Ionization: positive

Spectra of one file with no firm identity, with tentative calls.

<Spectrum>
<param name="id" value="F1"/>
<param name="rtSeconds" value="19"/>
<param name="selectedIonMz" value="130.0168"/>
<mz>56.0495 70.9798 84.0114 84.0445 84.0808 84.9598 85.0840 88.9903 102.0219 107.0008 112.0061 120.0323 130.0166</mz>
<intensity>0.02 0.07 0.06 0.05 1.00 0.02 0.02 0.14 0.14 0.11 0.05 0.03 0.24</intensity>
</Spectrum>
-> Precursor loses CO to 102.0219. Formula: undetermined. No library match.

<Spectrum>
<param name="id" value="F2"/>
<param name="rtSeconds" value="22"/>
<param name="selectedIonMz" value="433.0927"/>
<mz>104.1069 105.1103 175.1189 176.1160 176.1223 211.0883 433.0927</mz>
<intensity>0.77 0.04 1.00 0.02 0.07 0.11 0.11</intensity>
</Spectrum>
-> Low-mass fragments fit 104.1069 C5H14NO+. Formula: undetermined. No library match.

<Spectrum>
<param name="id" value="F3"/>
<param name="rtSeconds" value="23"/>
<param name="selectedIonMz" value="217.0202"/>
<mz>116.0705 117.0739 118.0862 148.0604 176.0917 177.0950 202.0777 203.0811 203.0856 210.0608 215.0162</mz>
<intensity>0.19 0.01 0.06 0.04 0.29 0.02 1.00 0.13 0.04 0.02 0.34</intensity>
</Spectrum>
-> Formula: undetermined. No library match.

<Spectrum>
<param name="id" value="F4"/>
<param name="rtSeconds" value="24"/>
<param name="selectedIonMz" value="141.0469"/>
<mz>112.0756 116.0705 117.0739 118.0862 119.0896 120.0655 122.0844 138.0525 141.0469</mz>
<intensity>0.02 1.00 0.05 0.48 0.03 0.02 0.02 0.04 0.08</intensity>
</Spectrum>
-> Formula: undetermined. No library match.

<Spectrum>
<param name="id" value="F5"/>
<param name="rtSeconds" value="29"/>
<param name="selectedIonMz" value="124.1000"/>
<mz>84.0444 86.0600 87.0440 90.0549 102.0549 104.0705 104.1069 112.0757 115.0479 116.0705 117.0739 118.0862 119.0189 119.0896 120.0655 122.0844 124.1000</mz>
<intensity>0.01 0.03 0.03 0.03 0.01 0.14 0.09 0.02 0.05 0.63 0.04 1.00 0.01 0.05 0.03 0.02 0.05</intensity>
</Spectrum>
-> Formula: undetermined. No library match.

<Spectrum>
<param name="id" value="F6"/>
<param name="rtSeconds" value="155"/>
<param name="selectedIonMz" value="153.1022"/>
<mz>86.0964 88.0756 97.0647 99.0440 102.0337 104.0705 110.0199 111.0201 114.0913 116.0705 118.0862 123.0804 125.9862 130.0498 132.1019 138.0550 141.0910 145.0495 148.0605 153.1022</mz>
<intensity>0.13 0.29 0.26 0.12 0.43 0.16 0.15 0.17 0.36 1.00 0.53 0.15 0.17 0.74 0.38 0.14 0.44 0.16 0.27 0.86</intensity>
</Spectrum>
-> Composition C8H13N2O+; not identified further. A better scan would help confirm this. Some main peaks are unassigned, so the spectrum may be mixed.

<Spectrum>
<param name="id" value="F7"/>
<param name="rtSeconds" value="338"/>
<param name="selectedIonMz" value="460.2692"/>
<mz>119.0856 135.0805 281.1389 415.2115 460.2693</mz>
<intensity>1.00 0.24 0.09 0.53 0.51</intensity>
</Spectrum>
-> Tentative composition C26H38NO6+. Estimated probability 0.59.
Peak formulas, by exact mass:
  460.2693 C26H38NO6+ precursor
  415.2115 C24H31O6+
  281.1389 C15H21O5+
  135.0805 C9H11O+
  119.0856 C9H11+

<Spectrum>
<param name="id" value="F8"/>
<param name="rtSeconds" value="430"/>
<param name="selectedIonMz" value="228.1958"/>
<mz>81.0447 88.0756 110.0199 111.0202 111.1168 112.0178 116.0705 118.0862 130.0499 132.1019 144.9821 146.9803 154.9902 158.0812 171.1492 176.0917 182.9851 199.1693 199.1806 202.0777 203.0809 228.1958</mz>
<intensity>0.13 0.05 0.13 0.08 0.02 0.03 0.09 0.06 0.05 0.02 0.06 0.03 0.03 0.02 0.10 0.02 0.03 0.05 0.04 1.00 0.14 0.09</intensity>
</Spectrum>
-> Low-mass fragments fit 171.1492 C9H19N2O+, 118.0862 C5H12NO2+, 116.0705 C5H10NO2+. Formula: undetermined. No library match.

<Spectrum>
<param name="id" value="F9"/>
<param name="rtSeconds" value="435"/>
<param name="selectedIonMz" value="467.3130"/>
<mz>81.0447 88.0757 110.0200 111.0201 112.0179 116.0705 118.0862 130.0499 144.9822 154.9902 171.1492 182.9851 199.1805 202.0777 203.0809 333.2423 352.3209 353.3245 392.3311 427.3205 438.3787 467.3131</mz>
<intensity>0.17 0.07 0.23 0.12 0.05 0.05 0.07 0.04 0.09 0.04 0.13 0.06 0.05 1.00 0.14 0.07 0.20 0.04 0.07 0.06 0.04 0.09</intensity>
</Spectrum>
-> Low-mass fragments fit 171.1492 C9H19N2O+, 118.0862 C5H12NO2+, 88.0757 C4H10NO+, 81.0447 C4H5N2+. Formula: undetermined. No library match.

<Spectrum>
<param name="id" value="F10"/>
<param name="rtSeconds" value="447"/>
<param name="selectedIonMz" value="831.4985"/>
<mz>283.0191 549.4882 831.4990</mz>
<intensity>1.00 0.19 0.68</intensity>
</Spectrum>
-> Likely formula C41H77O13P ([M+Na]+, ion C41H77NaO13P+). Class: Glycerophospholipids. Estimated probability 0.99.
Peak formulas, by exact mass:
  831.4990 C41H77NaO13P+ precursor
  549.4882 C35H65O4+
  283.0191 C6H13NaO9P+

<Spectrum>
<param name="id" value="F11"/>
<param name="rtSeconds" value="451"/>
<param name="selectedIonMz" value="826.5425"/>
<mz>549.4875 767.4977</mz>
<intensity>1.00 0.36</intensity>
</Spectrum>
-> [M+NH4]+ of PI 32:1, C41H77O13P. This ion alone may not settle the call. Estimated probability 0.91.
Peak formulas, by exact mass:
  549.4875 C35H65O4+

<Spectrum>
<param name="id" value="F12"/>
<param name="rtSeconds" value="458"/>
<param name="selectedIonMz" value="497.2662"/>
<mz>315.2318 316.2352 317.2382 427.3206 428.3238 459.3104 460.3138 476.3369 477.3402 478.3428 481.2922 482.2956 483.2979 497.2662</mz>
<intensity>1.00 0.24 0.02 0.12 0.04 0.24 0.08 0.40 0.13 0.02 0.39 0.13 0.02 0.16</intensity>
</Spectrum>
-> Composition C28H42KO5+; not identified further. This ion alone may not settle the call. Some main peaks are unassigned, so the spectrum may be mixed.

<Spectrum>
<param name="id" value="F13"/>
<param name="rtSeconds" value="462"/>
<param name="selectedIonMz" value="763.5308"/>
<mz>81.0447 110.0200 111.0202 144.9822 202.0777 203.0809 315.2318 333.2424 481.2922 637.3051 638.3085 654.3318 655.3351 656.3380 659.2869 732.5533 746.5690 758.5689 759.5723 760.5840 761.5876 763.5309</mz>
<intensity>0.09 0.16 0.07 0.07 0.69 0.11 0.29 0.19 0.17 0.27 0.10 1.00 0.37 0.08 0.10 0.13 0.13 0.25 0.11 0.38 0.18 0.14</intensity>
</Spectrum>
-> Composition C40H77NO10P+; not identified further. What was isolated is the M+1 isotope of that ion.

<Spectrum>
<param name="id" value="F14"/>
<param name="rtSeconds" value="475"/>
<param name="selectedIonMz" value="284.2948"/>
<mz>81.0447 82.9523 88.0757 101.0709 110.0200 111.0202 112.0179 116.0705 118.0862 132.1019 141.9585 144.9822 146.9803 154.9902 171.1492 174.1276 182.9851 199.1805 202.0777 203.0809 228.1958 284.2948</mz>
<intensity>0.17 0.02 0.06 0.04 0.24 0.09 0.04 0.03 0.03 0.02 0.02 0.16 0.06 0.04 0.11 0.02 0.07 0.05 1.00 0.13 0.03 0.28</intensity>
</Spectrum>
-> Low-mass fragments fit 88.0757 C4H10NO+, 81.0447 C4H5N2+. Formula: undetermined. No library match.

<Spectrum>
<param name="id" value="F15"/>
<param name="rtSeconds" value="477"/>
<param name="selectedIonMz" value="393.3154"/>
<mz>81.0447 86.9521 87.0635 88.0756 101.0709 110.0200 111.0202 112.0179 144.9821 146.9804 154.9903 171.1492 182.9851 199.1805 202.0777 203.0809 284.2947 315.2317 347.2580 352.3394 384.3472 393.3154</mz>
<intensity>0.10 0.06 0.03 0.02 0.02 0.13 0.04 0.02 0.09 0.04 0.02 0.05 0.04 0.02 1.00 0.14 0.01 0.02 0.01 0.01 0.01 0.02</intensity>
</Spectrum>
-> Composition C28H41O+; not identified further. This ion alone may not settle the call.

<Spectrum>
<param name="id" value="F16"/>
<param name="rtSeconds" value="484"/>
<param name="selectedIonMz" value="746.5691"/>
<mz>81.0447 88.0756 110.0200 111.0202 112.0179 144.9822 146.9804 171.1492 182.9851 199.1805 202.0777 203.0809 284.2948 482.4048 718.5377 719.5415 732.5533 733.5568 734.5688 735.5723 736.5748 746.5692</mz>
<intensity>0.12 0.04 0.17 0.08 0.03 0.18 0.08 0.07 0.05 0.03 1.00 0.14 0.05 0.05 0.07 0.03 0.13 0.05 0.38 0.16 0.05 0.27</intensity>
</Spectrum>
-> Likely formula C41H80NO8P ([M+H]+, ion C41H81NO8P+). Class: Glycerophospholipids. A better scan would help confirm this. Estimated probability 0.84.
Peak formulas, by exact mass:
  746.5692 C41H81NO8P+ precursor
  732.5533 C40H79NO8P+
  718.5377 C39H77NO8P+
  284.2948 C18H38NO+
  182.9851 C7H4O4P+
  111.0202 C2H8O3P+

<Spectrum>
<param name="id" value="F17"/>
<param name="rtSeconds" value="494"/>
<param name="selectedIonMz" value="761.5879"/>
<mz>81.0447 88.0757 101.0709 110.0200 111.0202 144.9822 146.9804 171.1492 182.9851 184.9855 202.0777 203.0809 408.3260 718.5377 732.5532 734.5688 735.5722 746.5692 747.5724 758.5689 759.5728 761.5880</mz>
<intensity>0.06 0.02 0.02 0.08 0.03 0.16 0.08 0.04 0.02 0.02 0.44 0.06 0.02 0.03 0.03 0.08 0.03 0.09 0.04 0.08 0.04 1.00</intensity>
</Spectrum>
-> Low-mass fragments fit 171.1492 C9H19N2O+, 101.0709 C4H9N2O+, 88.0757 C4H10NO+, 81.0447 C4H5N2+. Formula: undetermined. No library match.

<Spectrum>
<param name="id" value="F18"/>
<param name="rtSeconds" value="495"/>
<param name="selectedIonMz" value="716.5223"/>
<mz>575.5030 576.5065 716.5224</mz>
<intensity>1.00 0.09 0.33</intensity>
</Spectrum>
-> Composition C39H75NO8P+; not identified further. Class: Glycerophospholipids. A better scan would help confirm this. Estimated probability 0.98.
Peak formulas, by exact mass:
  716.5224 C39H75NO8P+ precursor
  575.5030 C37H67O4+

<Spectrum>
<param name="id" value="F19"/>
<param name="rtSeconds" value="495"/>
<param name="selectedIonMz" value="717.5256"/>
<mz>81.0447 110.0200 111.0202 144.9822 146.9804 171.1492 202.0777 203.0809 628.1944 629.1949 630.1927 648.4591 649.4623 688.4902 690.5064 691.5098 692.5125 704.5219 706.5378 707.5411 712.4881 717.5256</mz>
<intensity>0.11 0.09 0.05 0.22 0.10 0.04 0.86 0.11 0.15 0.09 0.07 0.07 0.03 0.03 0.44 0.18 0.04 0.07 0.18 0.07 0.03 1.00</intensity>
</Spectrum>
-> [M+H]+ of PE 34:2, C39H74NO8P. What was isolated is the M+1 isotope of that ion. Estimated probability 0.91.

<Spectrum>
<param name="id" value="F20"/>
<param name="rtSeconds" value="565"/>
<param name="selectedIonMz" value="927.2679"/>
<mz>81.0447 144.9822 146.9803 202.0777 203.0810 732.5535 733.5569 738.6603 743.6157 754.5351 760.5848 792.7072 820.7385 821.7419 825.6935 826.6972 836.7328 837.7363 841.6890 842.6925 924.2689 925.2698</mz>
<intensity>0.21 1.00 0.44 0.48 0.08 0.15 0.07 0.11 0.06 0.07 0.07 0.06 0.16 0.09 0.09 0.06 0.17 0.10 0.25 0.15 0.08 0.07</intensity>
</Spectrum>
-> Low-mass fragments fit 81.0447 C4H5N2+. Formula: undetermined. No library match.

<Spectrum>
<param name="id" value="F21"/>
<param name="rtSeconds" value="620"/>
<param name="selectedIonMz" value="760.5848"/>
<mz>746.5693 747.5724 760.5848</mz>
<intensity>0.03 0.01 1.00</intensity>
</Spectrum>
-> Likely formula C42H82NO8P ([M+H]+, ion C42H83NO8P+). Class: Glycerophospholipids. A better scan would help confirm this. Estimated probability 0.91.
Peak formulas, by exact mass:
  760.5848 C42H83NO8P+ precursor
  746.5693 C41H81NO8P+

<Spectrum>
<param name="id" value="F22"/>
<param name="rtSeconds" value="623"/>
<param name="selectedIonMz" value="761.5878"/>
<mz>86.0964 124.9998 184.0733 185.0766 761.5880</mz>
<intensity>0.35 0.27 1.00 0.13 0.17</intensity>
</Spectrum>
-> Likely the lipid PC 34:1 (C42H82NO8P, [M+H]+). What was isolated is the M+1 isotope of that ion. Estimated probability 0.87.
